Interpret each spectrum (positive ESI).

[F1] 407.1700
strong (>30%): 202.0777 407.1700 [C21H27O8+ (precursor)]
medium (5-30%): 301.1057 315.1219 [C18H19O5+ (loss of C3H8O3)] 329.1004 329.1378 [C19H21O5+ (loss of C2H6O3)] 343.1531 [C20H23O5+ (loss of CH2O2 + H2O)] 347.1087 347.1471 361.1261 361.1626 375.1091 389.1235 389.1604 [C21H25O7+ (loss of H2O)]
ID: Likely formula C21H26O8 ([M+H]+, ion C21H27O8+). Estimated probability 0.90. Eluted at 301 s.

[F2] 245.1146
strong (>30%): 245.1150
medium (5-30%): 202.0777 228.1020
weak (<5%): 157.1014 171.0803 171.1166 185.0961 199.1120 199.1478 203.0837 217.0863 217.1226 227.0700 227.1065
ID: No annotation. Eluted at 301 s.

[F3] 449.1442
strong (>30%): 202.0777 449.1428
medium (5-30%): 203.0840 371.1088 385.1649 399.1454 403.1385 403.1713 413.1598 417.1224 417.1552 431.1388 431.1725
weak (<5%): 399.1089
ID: Mass differences fit CH2O2 to 403.1385. Eluted at 302 s.

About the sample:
Listed for the study as a whole: Synechococcus, environmental samples
Mass spectrometer: Orbitrap Exploris 480
Preparation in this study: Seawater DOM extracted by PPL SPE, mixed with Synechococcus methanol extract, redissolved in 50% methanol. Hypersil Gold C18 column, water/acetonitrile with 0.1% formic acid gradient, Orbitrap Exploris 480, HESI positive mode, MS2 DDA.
Run details: method: Pos mode, MS2, Orbitrap Exploris 480, C18; material: marine DOM extract only
Data set: DOM Interlab Ring Trial LCMS - Lab 26
Keywords: LCMS, DOM, Algal, Interlab
